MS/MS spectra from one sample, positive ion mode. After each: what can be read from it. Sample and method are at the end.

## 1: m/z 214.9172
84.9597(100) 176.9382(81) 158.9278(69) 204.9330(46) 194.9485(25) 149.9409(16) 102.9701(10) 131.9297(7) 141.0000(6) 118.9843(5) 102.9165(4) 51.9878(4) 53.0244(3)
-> Likely inorganic or metal-containing ion. Eluted at 6.3 min.

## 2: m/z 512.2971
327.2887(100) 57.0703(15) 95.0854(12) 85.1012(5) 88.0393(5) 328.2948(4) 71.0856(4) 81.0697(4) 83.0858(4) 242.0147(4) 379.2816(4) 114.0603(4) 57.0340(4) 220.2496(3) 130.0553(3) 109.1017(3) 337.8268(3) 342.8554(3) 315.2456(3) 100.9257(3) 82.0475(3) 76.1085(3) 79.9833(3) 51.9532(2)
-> Ion formula probably C23H47NO9P+. A better scan would help confirm this. Eluted at 6.3 min.
Peaks:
- 327.2887 C20H39O3+
- 95.0854 C7H11+
- 88.0393 C3H6NO2+
- 85.1012 C6H13+
- 83.0858 C6H11+
- 81.0697 C6H9+
- 71.0856 C5H11+
- 57.0703 C4H9+

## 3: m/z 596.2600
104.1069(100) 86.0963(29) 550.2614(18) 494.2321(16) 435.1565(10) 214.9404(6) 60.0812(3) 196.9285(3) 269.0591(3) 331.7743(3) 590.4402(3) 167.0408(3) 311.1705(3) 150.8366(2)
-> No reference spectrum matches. Formula: undetermined. Small ions: 104.1069 C5H14NO+, 86.0963 C5H12N+. Often a marker: 104.1069 (choline), 86.0963 (leucine or isoleucine immonium); isomers are possible. Eluted at 6.2 min.

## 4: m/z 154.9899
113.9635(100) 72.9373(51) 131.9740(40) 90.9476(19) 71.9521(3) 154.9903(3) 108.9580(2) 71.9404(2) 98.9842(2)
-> Likely inorganic or metal-containing ion. Eluted at 6.3 min.

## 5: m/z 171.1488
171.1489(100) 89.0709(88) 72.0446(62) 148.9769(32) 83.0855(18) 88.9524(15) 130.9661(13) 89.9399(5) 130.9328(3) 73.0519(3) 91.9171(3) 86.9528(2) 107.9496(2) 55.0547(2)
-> Ion C9H19N2O+, likely [M+H]+ of C9H18N2O; structure open. Eluted at 6.3 min.
Peaks:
- 171.1489 C9H19N2O+ (precursor)
- 89.0709 C3H9N2O+ (loss of C6H10)
- 83.0855 C6H11+ (loss of C3H8N2O)
- 72.0446 C3H6NO+ (loss of C6H13N)
Ranked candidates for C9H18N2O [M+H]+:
- 3-Cyclohexyl-1,1-dimethylurea, CN(C)C(=O)NC1CCCCC1: 0.14
- something else: 0.86

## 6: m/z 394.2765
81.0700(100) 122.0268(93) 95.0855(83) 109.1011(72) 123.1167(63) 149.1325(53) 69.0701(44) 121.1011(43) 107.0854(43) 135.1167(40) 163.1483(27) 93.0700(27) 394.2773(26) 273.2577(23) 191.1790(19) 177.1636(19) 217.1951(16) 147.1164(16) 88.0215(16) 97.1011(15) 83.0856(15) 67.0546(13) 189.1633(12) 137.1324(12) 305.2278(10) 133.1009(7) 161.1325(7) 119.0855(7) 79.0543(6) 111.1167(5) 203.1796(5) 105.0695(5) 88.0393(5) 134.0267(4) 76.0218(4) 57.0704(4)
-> [M+H]+ of C23H39NO2S; best candidate, uncertain: S-geranylgeranyl-cysteine, CC(C)=CCCC(C)=CCCC(C)=CCCC(C)=CCSCC(N)C(=O)O. Class: Prenol lipids. Eluted at 6.4 min.
Peaks:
- 394.2773 C23H40NO2S+ (precursor)
- 273.2577 C20H33+
- 217.1951 C16H25+
- 203.1796 C15H23+
- 191.1790 C14H23+
- 189.1633 C14H21+
- 177.1636 C13H21+
- 163.1483 C12H19+
- 161.1325 C12H17+
- 149.1325 C11H17+
- 147.1164 C11H15+
- 137.1324 C10H17+
- 135.1167 C10H15+
- 134.0267 C4H8NO2S+
- 133.1009 C10H13+
- 123.1167 C9H15+
- 122.0268 C3H8NO2S+
- 121.1011 C9H13+
- 119.0855 C9H11+
- 111.1167 C8H15+
- 109.1011 C8H13+
- 107.0854 C8H11+
- 105.0695 C8H9+
- 97.1011 C7H13+
- 95.0855 C7H11+
- 93.0700 C7H9+
- 88.0393 C3H6NO2+
- 88.0215 C3H6NS+
- 83.0856 C6H11+
- 81.0700 C6H9+
- 79.0543 C6H7+
- 76.0218 C2H6NS+
- 69.0701 C5H9+
- 67.0546 C5H7+
- 57.0704 C4H9+
Ranked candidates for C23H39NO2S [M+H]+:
- S-geranylgeranyl-cysteine, CC(C)=CCCC(C)=CCCC(C)=CCCC(C)=CCSCC(N)C(=O)O: 0.59
- CC(C)=CCCC(C)=CCC(C=C(C)CCC=C(C)C)SCC(N)C(=O)O: 0.06
- CC(C)=CCCC(C)=CCCC(C)=CCCC(C)=CCNC(CS)C(=O)O: 0.05
- CC(C)=CCCC(C)=CCCC(C)=CCCC(C)=CCOC(=O)C(N)CS: 0.03
- something else: 0.27

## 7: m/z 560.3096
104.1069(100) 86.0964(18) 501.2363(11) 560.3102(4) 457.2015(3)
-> Likely the lipid LPC 18:1 (C26H52NO7P, [M+K]+). Eluted at 6.4 min.
Peaks:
- 560.3102 C26H52KNO7P+ (precursor)
- 501.2363 C23H43KO7P+ (loss of C3H9N)
- 104.1069 C5H14NO+
- 86.0964 C5H12N+

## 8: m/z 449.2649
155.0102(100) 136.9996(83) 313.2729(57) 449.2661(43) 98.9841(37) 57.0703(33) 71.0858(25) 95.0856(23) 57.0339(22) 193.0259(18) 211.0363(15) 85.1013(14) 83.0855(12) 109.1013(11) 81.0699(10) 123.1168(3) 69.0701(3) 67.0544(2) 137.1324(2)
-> Ion formula probably C22H42O7P+. Another ion of the same compound would help confirm this. Eluted at 6.4 min.
Peaks:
- 449.2661 C22H42O7P+ (precursor)
- 313.2729 C19H37O3+
- 211.0363 C6H12O6P+
- 193.0259 C6H10O5P+
- 155.0102 C3H8O5P+
- 136.9996 C3H6O4P+
- 109.1013 C8H13+
- 98.9841 H4O4P+
- 95.0856 C7H11+
- 85.1013 C6H13+
- 83.0855 C6H11+
- 81.0699 C6H9+
- 71.0858 C5H11+
- 57.0703 C4H9+
- 57.0339 C3H5O+

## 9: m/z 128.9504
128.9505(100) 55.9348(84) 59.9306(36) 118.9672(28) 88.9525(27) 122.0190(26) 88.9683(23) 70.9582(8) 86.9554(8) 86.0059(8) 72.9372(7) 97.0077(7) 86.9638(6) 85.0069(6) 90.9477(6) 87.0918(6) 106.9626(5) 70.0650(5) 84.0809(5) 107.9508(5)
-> Likely inorganic or metal-containing ion. Eluted at 6.3 min.

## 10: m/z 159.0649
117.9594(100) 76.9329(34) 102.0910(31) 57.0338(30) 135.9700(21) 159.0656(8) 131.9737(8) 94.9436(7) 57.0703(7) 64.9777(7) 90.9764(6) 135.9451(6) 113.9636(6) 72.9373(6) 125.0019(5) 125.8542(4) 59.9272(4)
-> Ion formula probably C7H11O4+. A better scan would help confirm this. Much of the strong signal is not assigned to this ion. Eluted at 6.3 min.

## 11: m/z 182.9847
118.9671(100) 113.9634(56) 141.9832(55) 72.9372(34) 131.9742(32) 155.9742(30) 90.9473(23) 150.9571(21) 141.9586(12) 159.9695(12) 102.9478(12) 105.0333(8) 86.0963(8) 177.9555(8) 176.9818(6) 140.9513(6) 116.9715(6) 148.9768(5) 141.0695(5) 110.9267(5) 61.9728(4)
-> Likely inorganic or metal-containing ion. Eluted at 6.3 min.

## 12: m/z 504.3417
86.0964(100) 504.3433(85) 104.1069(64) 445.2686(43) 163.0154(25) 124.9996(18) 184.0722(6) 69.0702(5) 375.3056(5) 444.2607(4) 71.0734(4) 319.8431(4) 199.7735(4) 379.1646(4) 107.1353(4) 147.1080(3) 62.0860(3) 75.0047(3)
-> A weak lead: LPC O-16:0, C24H52NO6P, [M+Na]+. Eluted at 6.4 min.
Peaks:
- 504.3433 C24H52NNaO6P+ (precursor)
- 445.2686 C21H43NaO6P+ (loss of C3H9N)
- 104.1069 C5H14NO+
- 86.0964 C5H12N+
- 69.0702 C5H9+

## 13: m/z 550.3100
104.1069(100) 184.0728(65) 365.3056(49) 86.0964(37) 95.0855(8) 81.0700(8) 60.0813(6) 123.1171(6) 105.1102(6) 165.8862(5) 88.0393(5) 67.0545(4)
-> Likely the lipid LPS 20:2 (C26H48NO9P, [M+H]+). Eluted at 6.4 min.
Peaks:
- 365.3056 C23H41O3+
- 184.0728 C5H15NO4P+
- 123.1171 C9H15+
- 104.1069 C5H14NO+
- 95.0855 C7H11+
- 88.0393 C3H6NO2+
- 86.0964 C5H12N+
- 81.0700 C6H9+
- 67.0545 C5H7+
- 60.0813 C3H10N+

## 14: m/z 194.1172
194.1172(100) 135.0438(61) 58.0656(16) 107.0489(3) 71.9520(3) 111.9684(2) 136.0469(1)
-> [M]+ of C11H16NO2; best candidate, uncertain: (4-carboxyphenyl)methyl-trimethylazanium, C[N+](C)(C)Cc1ccc(C(=O)O)cc1. Eluted at 6.2 min.
Peaks:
- 194.1172 C11H16NO2+ (precursor)
- 135.0438 C8H7O2+ (loss of C3H9N)
- 107.0489 C7H7O+ (loss of C4H9NO)
- 58.0656 C3H8N+
Ranked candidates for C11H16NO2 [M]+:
- (4-carboxyphenyl)methyl-trimethylazanium, C[N+](C)(C)Cc1ccc(C(=O)O)cc1: 0.58
- (3-carboxyphenyl)methyl-trimethylazanium, C[N+](C)(C)Cc1cccc(C(=O)O)c1: 0.06
- something else: 0.36

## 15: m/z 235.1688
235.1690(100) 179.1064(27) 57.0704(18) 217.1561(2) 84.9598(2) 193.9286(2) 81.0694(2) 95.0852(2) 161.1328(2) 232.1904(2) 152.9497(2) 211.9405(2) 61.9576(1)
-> Likely 3,5-Ditert-butyl-4-hydroxybenzaldehyde, CC(C)(C)c1cc(C=O)cc(C(C)(C)C)c1O (C15H22O2, [M+H]+). Eluted at 6.3 min.
Peaks:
- 235.1690 C15H23O2+ (precursor)
- 179.1064 C11H15O2+ from *c1cc(C=O)cc(C(C)(C)C)c1O
- 161.1328 C12H17+ (loss of C3H6O2)
- 95.0852 C7H11+
- 81.0694 C6H9+
- 57.0704 C4H9+ from *C(C)(C)C
Ranked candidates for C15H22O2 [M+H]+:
- 3,5-Ditert-butyl-4-hydroxybenzaldehyde, CC(C)(C)c1cc(C=O)cc(C(C)(C)C)c1O: 0.85
- 3,5-Di-tert-butylsalicylaldehyde, CC(C)(C)c1cc(C=O)c(O)c(C(C)(C)C)c1: 0.06
- something else: 0.09

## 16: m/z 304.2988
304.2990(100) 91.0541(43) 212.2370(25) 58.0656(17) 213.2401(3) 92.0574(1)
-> [M]+ of C21H38N; probably Benzododecinium, CCCCCCCCCCCC[N+](C)(C)Cc1ccccc1 or a near isomer. Class: Benzene and substituted derivatives. Eluted at 6.3 min.
Peaks:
- 304.2990 C21H38N+ (precursor)
- 212.2370 C14H30N+ (loss of C7H8)
- 91.0541 C7H7+
- 58.0656 C3H8N+
Ranked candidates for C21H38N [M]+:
- Benzododecinium, CCCCCCCCCCCC[N+](C)(C)Cc1ccccc1: 0.76
- something else: 0.24

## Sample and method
Source: Mus musculus
MS platform: Q Exactive
Preparation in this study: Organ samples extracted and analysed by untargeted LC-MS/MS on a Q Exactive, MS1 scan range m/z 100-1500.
Material: spleen
Sex: female
Title: ABX 3D Mouse Plates 22-28
Keywords: 3DMouse
